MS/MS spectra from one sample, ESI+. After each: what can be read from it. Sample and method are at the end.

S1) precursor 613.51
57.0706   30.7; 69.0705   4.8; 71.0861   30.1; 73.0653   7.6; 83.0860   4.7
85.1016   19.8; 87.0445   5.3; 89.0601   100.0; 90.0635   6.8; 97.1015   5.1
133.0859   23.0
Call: Ion formula probably C32H70NO9+. What was isolated is the M+1 isotope of that ion. Confidence 0.65. Elutes at 490 s.

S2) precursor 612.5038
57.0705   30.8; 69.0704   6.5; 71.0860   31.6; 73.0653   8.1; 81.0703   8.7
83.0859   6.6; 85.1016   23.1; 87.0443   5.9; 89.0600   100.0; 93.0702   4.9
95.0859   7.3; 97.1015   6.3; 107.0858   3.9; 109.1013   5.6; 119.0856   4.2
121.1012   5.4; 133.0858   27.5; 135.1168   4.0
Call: Low-mass fragments fit 109.1013 C8H13+, 97.1015 C7H13+, 95.0859 C7H11+, 89.0600 C4H9O2+, 87.0443 C4H7O2+, 85.1016 C6H13+, 83.0859 C6H11+, 81.0703 C6H9+, 73.0653 C4H9O+, 71.0860 C5H11+, 69.0704 C5H9+. Possible markers: 89.0600 (polyethylene glycol unit). Elutes at 492 s.

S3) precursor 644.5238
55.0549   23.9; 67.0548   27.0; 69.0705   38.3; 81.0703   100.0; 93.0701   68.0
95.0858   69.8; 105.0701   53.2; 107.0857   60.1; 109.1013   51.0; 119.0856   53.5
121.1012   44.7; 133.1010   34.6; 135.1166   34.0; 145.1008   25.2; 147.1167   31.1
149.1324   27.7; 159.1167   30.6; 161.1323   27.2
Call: Low-mass fragments fit 161.1323 C12H17+, 159.1167 C12H15+, 149.1324 C11H17+, 147.1167 C11H15+, 119.0856 C9H11+, 109.1013 C8H13+, 107.0857 C8H11+, 105.0701 C8H9+, 95.0858 C7H11+, 93.0701 C7H9+, 81.0703 C6H9+, 69.0705 C5H9+, 67.0548 C5H7+. Elutes at 492 s.

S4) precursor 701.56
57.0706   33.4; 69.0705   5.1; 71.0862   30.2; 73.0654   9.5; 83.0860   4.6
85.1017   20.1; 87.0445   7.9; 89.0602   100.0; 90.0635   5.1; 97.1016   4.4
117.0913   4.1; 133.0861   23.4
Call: C36H78NO11+; most likely C36H74O11 as [M+NH4]+. No structure assigned. Likely class: Organooxygen compounds. What was isolated is the M+1 isotope of that ion. Confidence 0.85. Elutes at 488 s.

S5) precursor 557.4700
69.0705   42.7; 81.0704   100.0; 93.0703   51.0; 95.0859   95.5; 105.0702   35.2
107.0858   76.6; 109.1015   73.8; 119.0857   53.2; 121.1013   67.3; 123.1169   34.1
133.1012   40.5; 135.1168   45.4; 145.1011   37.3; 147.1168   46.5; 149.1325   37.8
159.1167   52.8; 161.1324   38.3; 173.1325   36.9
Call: Low-mass fragments fit 173.1325 C13H17+, 161.1324 C12H17+, 159.1167 C12H15+, 149.1325 C11H17+, 147.1168 C11H15+, 145.1011 C11H13+, 123.1169 C9H15+, 119.0857 C9H11+, 109.1015 C8H13+, 107.0858 C8H11+, 105.0702 C8H9+, 95.0859 C7H11+, 93.0703 C7H9+, 81.0704 C6H9+, 69.0705 C5H9+. Elutes at 494 s.

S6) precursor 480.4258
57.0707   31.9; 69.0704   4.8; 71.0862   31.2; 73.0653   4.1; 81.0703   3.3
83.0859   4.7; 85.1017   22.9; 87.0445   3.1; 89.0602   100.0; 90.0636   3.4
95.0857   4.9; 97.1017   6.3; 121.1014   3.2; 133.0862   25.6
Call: Low-mass fragments fit 97.1017 C7H13+, 89.0602 C4H9O2+, 85.1017 C6H13+. Possible markers: 89.0602 (polyethylene glycol unit). Elutes at 492 s.

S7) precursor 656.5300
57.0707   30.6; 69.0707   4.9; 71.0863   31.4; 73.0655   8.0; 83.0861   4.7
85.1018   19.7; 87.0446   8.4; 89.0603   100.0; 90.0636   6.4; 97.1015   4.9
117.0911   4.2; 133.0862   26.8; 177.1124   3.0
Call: Low-mass fragments fit 89.0603 C4H9O2+, 87.0446 C4H7O2+, 85.1018 C6H13+. Possible markers: 89.0603 (polyethylene glycol unit). Elutes at 489 s.

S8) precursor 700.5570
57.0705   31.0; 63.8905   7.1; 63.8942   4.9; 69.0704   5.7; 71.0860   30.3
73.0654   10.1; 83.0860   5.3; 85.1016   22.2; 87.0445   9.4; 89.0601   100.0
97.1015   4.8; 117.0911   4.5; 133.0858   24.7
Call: Low-mass fragments fit 89.0601 C4H9O2+, 87.0445 C4H7O2+, 85.1016 C6H13+, 83.0860 C6H11+, 73.0654 C4H9O+, 71.0860 C5H11+, 69.0704 C5H9+. Possible markers: 89.0601 (polyethylene glycol unit). Elutes at 491 s.

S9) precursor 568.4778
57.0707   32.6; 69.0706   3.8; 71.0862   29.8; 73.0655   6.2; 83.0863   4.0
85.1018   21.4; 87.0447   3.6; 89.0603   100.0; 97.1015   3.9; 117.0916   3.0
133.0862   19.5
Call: Low-mass fragments fit 89.0603 C4H9O2+, 85.1018 C6H13+. Possible markers: 89.0603 (polyethylene glycol unit). Elutes at 490 s.

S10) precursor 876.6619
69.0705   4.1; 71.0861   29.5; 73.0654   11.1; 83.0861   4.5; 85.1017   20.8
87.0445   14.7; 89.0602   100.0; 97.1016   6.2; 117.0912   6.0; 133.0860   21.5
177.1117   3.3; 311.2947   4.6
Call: Low-mass fragments fit 117.0912 C6H13O2+, 97.1016 C7H13+, 89.0602 C4H9O2+, 87.0445 C4H7O2+, 85.1017 C6H13+, 73.0654 C4H9O+, 71.0861 C5H11+. Possible markers: 89.0602 (polyethylene glycol unit). Elutes at 484 s.

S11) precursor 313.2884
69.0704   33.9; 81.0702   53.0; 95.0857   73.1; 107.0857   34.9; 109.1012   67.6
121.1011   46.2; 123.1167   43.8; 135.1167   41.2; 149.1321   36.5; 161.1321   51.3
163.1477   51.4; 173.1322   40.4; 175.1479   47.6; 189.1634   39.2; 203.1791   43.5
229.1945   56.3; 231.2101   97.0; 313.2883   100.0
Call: Low-mass fragments fit 123.1167 C9H15+, 109.1012 C8H13+, 107.0857 C8H11+, 95.0857 C7H11+, 81.0702 C6H9+, 69.0704 C5H9+. Elutes at 493 s.

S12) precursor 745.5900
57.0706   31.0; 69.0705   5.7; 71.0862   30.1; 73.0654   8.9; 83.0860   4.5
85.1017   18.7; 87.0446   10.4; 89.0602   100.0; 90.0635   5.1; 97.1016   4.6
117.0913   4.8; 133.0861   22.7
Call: Low-mass fragments fit 89.0602 C4H9O2+, 87.0446 C4H7O2+, 85.1017 C6H13+, 73.0654 C4H9O+, 71.0862 C5H11+. Possible markers: 89.0602 (polyethylene glycol unit). Elutes at 487 s.

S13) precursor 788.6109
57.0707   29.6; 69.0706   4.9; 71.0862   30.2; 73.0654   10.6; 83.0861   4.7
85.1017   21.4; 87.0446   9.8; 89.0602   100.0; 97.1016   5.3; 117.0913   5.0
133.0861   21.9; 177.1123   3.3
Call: Low-mass fragments fit 117.0913 C6H13O2+, 97.1016 C7H13+, 89.0602 C4H9O2+, 87.0446 C4H7O2+, 85.1017 C6H13+. Possible markers: 89.0602 (polyethylene glycol unit). Elutes at 489 s.

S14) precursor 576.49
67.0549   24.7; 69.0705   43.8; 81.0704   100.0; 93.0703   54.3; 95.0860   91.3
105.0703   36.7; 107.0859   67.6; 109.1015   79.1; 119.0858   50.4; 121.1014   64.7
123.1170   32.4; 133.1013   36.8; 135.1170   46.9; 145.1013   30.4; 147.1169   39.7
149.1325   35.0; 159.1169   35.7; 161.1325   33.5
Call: Low-mass fragments fit 161.1325 C12H17+, 159.1169 C12H15+, 149.1325 C11H17+, 147.1169 C11H15+, 145.1013 C11H13+, 123.1170 C9H15+, 119.0858 C9H11+, 109.1015 C8H13+, 107.0859 C8H11+, 105.0703 C8H9+, 95.0860 C7H11+, 93.0703 C7H9+, 81.0704 C6H9+. Elutes at 495 s.

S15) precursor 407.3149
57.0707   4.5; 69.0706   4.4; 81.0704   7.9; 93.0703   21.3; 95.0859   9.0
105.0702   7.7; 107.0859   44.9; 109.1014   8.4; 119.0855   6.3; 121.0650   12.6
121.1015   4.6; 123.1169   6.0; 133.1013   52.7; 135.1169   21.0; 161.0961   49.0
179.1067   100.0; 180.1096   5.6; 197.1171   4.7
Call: Low-mass fragments fit 123.1169 C9H15+, 121.0650 C8H9O+, 119.0855 C9H11+, 109.1014 C8H13+, 107.0859 C8H11+, 105.0702 C8H9+, 95.0859 C7H11+, 93.0703 C7H9+, 81.0704 C6H9+. Elutes at 495 s.

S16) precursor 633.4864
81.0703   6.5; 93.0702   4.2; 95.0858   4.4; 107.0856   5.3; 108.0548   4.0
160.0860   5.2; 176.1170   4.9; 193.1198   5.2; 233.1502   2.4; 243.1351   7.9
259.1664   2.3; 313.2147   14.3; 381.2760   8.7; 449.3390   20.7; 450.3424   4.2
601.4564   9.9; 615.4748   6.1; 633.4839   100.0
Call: Low-mass fragments fit 107.0856 C8H11+, 95.0858 C7H11+, 93.0702 C7H9+, 81.0703 C6H9+. Elutes at 488 s.

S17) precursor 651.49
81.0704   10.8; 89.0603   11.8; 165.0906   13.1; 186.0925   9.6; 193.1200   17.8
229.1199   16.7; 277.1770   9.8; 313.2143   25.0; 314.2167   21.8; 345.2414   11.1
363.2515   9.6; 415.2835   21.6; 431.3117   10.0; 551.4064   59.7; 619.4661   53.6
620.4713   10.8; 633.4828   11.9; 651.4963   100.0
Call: Low-mass fragments fit 89.0603 C4H9O2+, 81.0704 C6H9+. Possible markers: 89.0603 (polyethylene glycol unit). Elutes at 489 s.

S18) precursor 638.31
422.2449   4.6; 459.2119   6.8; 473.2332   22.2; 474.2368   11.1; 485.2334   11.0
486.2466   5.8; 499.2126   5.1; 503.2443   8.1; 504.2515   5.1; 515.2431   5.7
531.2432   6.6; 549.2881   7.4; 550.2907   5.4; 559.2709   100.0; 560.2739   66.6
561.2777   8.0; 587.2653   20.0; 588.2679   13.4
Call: No confident match or formula. Elutes at 484 s.

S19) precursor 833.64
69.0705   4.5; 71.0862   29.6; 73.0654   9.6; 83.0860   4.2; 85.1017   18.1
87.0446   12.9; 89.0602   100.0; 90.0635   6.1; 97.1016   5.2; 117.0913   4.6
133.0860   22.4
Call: [M+NH4]+ of C42H86O14; a weak lead is CCCCCCCCCCCCCCCCOCCOCCOCCOCCOCCOCCOCCOCCOCCOCCOCCOCCOCCO or something close to it. Likely class: Organooxygen compounds. What was isolated is the M+1 isotope of that ion. Confidence 0.51. Elutes at 485 s.

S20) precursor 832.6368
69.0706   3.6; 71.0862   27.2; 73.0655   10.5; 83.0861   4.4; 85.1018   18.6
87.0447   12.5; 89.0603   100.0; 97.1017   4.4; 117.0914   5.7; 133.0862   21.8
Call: Low-mass fragments fit 117.0914 C6H13O2+, 89.0603 C4H9O2+, 87.0447 C4H7O2+, 85.1018 C6H13+. Possible markers: 89.0603 (polyethylene glycol unit). Elutes at 484 s.

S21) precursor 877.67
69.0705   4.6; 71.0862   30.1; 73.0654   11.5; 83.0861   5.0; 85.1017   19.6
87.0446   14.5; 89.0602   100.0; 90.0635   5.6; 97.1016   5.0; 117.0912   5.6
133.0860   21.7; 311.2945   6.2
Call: Low-mass fragments fit 117.0912 C6H13O2+, 89.0602 C4H9O2+, 87.0446 C4H7O2+, 85.1017 C6H13+, 83.0861 C6H11+, 73.0654 C4H9O+, 71.0862 C5H11+. Possible markers: 89.0602 (polyethylene glycol unit). Elutes at 485 s.

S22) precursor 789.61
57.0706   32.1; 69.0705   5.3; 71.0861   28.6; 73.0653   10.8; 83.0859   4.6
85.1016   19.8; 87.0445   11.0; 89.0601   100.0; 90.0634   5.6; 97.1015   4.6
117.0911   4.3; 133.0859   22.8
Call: C40H86NO13+; most likely C40H82O13 as [M+NH4]+. No structure assigned. What was isolated is the M+1 isotope of that ion. Confidence 0.79. Elutes at 486 s.

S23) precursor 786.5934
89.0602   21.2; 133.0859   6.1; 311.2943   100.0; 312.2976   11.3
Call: Low-mass fragments fit 89.0602 C4H9O2+. Possible markers: 89.0602 (polyethylene glycol unit). Elutes at 496 s.

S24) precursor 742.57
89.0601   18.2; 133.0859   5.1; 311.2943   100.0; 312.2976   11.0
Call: Low-mass fragments fit 89.0601 C4H9O2+. Possible markers: 89.0601 (polyethylene glycol unit). Elutes at 497 s.

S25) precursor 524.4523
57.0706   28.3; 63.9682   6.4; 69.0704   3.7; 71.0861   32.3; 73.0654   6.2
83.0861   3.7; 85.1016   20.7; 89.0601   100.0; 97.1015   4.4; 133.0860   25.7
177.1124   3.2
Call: Low-mass fragments fit 89.0601 C4H9O2+, 85.1016 C6H13+, 73.0654 C4H9O+, 71.0861 C5H11+. Possible markers: 89.0601 (polyethylene glycol unit). Elutes at 491 s.

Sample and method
Organism or sample type: Euphorbiaceae
Instrument: Q-Exactive Plus
Preparation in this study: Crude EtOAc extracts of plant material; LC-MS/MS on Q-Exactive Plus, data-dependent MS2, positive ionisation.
Setting: New Caledonia
Material: plant crude extract
Method: Q-Exactive Plus, ddMS2, positive mode
Extract: ethyl acetate
Title: New Caledonian Euphorbiaceae part2
